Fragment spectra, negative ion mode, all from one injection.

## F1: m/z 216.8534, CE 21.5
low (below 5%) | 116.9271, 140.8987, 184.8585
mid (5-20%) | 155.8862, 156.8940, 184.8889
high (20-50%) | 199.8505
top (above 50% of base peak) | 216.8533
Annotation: Likely inorganic or metal-containing ion. Estimated probability 0.80. Observed at 919 s.

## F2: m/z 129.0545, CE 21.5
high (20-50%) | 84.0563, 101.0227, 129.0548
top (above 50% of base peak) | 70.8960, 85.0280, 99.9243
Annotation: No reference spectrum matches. No confident formula. The spectrum may be mixed. Observed at 920 s.

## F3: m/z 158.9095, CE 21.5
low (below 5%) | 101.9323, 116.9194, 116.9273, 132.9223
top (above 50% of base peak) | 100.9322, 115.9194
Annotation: Likely inorganic or metal-containing ion. Estimated probability 0.80. The spectrum may be mixed. Observed at 920 s.

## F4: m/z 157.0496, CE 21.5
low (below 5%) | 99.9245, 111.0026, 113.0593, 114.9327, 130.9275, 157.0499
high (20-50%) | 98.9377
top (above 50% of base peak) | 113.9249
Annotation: Likely inorganic or metal-containing ion. Estimated probability 0.80. The spectrum may be mixed. Observed at 920 s.

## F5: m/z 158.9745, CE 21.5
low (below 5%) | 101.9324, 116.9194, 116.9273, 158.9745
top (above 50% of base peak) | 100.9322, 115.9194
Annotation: Likely inorganic or metal-containing ion. Estimated probability 0.80. Observed at 921 s.

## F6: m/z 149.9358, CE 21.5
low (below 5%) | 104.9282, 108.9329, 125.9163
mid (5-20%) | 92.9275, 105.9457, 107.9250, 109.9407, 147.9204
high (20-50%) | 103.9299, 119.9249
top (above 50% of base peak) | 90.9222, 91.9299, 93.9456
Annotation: Likely inorganic or metal-containing ion. Estimated probability 0.80. Observed at 921 s.

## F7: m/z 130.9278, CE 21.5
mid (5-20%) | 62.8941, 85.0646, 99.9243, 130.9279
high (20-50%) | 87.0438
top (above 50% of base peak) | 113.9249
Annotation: Likely inorganic or metal-containing ion. Estimated probability 0.80. The spectrum may be mixed. Observed at 921 s.

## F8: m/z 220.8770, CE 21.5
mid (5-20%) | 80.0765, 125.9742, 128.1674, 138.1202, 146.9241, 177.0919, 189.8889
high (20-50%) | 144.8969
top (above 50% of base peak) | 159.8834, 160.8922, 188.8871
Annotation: Likely inorganic or metal-containing ion. Estimated probability 0.80. Observed at 921 s.

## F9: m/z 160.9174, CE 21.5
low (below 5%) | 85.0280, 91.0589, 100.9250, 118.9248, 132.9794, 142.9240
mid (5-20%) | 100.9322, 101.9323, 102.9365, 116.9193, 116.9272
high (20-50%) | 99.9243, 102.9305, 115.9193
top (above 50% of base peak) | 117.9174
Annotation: Likely inorganic or metal-containing ion. Estimated probability 0.80. The spectrum may be mixed. Observed at 922 s.

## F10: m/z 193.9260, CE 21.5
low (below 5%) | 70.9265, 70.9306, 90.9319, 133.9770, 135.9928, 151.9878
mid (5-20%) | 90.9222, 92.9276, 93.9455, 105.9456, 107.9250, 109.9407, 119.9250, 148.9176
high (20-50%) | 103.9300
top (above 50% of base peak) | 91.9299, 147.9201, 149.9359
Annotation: Likely inorganic or metal-containing ion. Estimated probability 0.80. Observed at 922 s.

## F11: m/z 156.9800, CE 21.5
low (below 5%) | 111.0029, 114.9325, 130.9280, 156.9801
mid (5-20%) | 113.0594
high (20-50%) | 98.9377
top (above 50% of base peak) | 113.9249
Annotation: Likely inorganic or metal-containing ion. Estimated probability 0.80. Observed at 922 s.

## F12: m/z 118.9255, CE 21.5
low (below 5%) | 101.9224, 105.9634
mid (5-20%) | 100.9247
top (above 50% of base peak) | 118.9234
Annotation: Likely inorganic or metal-containing ion. This scan alone may not settle the call. Estimated probability 0.78. The spectrum may be mixed. Observed at 922 s.

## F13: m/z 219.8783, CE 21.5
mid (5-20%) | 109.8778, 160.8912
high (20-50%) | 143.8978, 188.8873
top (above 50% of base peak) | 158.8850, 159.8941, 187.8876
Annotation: Likely inorganic or metal-containing ion. Estimated probability 0.80. Observed at 923 s.

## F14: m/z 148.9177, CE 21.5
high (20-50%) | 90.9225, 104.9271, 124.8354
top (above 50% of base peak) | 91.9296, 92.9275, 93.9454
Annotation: Likely inorganic or metal-containing ion. Estimated probability 0.80. Observed at 923 s.

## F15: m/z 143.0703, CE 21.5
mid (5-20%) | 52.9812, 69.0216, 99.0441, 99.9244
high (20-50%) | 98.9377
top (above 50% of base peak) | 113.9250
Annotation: Likely inorganic or metal-containing ion. This scan alone may not settle the call. Estimated probability 0.78. The spectrum may be mixed. Observed at 923 s.

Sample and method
Source: Solanum lycopersicum
Instrument: Thermo Q Exactive Plus Orbitrap
Preparation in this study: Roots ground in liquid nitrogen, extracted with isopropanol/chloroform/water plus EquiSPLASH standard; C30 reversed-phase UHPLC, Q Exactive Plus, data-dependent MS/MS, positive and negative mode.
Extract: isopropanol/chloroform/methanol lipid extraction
Treatment: control (no waterlogging)
Method: C30 reversed phase, negative mode
Strain: Moneymaker
Material: roots
Project: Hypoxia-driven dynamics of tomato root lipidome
